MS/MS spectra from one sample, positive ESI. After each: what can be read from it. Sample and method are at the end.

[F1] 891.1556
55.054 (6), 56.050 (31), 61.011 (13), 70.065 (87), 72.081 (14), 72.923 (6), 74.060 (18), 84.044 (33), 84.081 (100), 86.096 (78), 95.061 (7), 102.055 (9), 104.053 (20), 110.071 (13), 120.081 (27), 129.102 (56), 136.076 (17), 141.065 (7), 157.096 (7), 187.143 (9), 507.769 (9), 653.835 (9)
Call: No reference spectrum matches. No formula scored well. By mass alone: 141.065 C6H9N2O2+, 136.076 C8H10NO+, 129.102 C6H13N2O+, 120.081 C8H10N+, 110.071 C5H8N3+, 102.055 C4H8NO2+, 86.096 C5H12N+, 84.081 C5H10N+, 84.044 C4H6NO+, 74.060 C3H8NO+, 72.081 C4H10N+, 70.065 C4H8N+, 56.050 C3H6N+, 55.054 C4H7+. Commonly read as 136.076 (tyrosine immonium), 120.081 (phenylalanine immonium), 86.096 (leucine or isoleucine immonium), though other structures fit. RT = 4.6 min

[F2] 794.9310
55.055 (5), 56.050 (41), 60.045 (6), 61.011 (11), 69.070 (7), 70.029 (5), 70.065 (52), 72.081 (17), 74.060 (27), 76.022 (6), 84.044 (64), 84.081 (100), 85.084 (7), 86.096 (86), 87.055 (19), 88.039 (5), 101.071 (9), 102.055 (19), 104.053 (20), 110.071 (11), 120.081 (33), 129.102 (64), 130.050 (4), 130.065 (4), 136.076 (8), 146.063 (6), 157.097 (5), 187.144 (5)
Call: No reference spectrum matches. No formula scored well. By mass alone: 157.097 C7H13N2O2+, 136.076 C8H10NO+, 129.102 C6H13N2O+, 120.081 C8H10N+, 110.071 C5H8N3+, 102.055 C4H8NO2+, 101.071 C4H9N2O+, 88.039 C3H6NO2+, 87.055 C3H7N2O+, 86.096 C5H12N+, 84.081 C5H10N+, 84.044 C4H6NO+, 74.060 C3H8NO+, 72.081 C4H10N+, 70.065 C4H8N+, 69.070 C5H9+, 60.045 C2H6NO+, 56.050 C3H6N+. Commonly read as 120.081 (phenylalanine immonium), 86.096 (leucine or isoleucine immonium), 84.081 (lysine or pipecolate immonium), though other structures fit. RT = 4.6 min

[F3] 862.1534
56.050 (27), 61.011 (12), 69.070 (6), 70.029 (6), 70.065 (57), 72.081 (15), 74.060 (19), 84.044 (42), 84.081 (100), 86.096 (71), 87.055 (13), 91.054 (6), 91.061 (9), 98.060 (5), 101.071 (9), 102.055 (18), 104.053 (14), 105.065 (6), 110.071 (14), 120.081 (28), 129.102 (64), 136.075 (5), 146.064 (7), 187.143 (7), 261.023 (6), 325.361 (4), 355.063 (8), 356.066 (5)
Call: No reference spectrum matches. No formula scored well. By mass alone: 129.102 C6H13N2O+, 120.081 C8H10N+, 110.071 C5H8N3+, 105.065 C3H9N2O2+, 102.055 C4H8NO2+, 101.071 C4H9N2O+, 91.054 C7H7+, 87.055 C3H7N2O+, 86.096 C5H12N+, 84.081 C5H10N+, 84.044 C4H6NO+, 74.060 C3H8NO+, 72.081 C4H10N+, 70.065 C4H8N+, 70.029 C3H4NO+, 69.070 C5H9+, 56.050 C3H6N+. Commonly read as 120.081 (phenylalanine immonium), 86.096 (leucine or isoleucine immonium), 84.081 (lysine or pipecolate immonium), though other structures fit. RT = 4.6 min

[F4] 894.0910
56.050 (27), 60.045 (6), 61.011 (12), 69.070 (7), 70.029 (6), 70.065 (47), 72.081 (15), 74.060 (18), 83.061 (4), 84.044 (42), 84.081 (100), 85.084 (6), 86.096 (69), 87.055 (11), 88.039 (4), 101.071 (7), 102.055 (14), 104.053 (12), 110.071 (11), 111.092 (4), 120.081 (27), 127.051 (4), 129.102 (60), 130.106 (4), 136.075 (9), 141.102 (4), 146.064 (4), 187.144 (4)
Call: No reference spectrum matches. No formula scored well. By mass alone: 136.075 C8H10NO+, 129.102 C6H13N2O+, 120.081 C8H10N+, 110.071 C5H8N3+, 102.055 C4H8NO2+, 101.071 C4H9N2O+, 87.055 C3H7N2O+, 86.096 C5H12N+, 84.081 C5H10N+, 84.044 C4H6NO+, 74.060 C3H8NO+, 72.081 C4H10N+, 70.065 C4H8N+, 70.029 C3H4NO+, 69.070 C5H9+, 60.045 C2H6NO+, 56.050 C3H6N+. Commonly read as 120.081 (phenylalanine immonium), 86.096 (leucine or isoleucine immonium), 84.081 (lysine or pipecolate immonium), though other structures fit. RT = 4.7 min

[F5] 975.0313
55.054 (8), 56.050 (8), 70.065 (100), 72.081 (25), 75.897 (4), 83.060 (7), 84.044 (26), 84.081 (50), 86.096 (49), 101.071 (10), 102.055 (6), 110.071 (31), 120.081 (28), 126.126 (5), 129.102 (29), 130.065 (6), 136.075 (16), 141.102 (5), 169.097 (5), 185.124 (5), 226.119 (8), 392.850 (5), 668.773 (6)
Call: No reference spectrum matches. No formula scored well. By mass alone: 169.097 C8H13N2O2+, 136.075 C8H10NO+, 130.065 C9H8N+, 129.102 C6H13N2O+, 120.081 C8H10N+, 110.071 C5H8N3+, 102.055 C4H8NO2+, 101.071 C4H9N2O+, 86.096 C5H12N+, 84.081 C5H10N+, 84.044 C4H6NO+, 83.060 C4H7N2+, 72.081 C4H10N+, 70.065 C4H8N+, 56.050 C3H6N+, 55.054 C4H7+. Commonly read as 136.075 (tyrosine immonium), 120.081 (phenylalanine immonium), 110.071 (histidine immonium), though other structures fit. RT = 4.8 min

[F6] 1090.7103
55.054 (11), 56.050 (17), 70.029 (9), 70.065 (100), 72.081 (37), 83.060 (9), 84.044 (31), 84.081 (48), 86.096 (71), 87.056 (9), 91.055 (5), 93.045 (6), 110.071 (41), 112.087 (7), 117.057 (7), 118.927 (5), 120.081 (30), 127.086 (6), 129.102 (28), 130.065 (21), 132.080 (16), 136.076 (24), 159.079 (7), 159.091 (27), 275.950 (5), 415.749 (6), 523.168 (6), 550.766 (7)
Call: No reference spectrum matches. No formula scored well. By mass alone: 159.091 C10H11N2+, 136.076 C8H10NO+, 132.080 C9H10N+, 130.065 C9H8N+, 129.102 C6H13N2O+, 127.086 C6H11N2O+, 120.081 C8H10N+, 112.087 C5H10N3+, 110.071 C5H8N3+, 93.045 C5H5N2+, 91.055 C7H7+, 87.056 C3H7N2O+, 86.096 C5H12N+, 84.081 C5H10N+, 84.044 C4H6NO+, 83.060 C4H7N2+, 72.081 C4H10N+, 70.065 C4H8N+, 70.029 C3H4NO+, 56.050 C3H6N+, 55.054 C4H7+. Commonly read as 159.091 (tryptophan immonium), 136.076 (tyrosine immonium), 130.065 (indole methylene), though other structures fit. RT = 4.8 min

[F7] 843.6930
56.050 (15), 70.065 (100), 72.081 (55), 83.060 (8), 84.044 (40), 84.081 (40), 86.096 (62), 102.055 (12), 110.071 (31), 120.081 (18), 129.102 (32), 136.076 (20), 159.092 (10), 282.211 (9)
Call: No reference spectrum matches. No formula scored well. By mass alone: 136.076 C8H10NO+, 129.102 C6H13N2O+, 120.081 C8H10N+, 110.071 C5H8N3+, 102.055 C4H8NO2+, 86.096 C5H12N+, 84.081 C5H10N+, 84.044 C4H6NO+, 83.060 C4H7N2+, 72.081 C4H10N+, 70.065 C4H8N+, 56.050 C3H6N+. Commonly read as 136.076 (tyrosine immonium), 120.081 (phenylalanine immonium), 110.071 (histidine immonium), though other structures fit. RT = 4.8 min

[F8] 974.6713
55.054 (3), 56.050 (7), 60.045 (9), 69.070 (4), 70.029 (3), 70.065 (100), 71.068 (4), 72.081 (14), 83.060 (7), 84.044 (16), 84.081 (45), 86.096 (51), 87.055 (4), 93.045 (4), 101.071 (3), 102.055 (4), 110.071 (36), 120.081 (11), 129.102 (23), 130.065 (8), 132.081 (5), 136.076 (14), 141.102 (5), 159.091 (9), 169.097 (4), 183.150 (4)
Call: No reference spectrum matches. No formula scored well. By mass alone: 159.091 C10H11N2+, 136.076 C8H10NO+, 130.065 C9H8N+, 129.102 C6H13N2O+, 120.081 C8H10N+, 110.071 C5H8N3+, 86.096 C5H12N+, 84.081 C5H10N+, 84.044 C4H6NO+, 83.060 C4H7N2+, 72.081 C4H10N+, 70.065 C4H8N+, 60.045 C2H6NO+, 56.050 C3H6N+. Commonly read as 110.071 (histidine immonium), 86.096 (leucine or isoleucine immonium), 84.081 (lysine or pipecolate immonium), though other structures fit. RT = 4.8 min

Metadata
Organism: Mus musculus
Acquired on: Q Exactive
Run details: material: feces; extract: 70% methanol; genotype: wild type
Data set: BAAT knockout mouse metabolome
Repository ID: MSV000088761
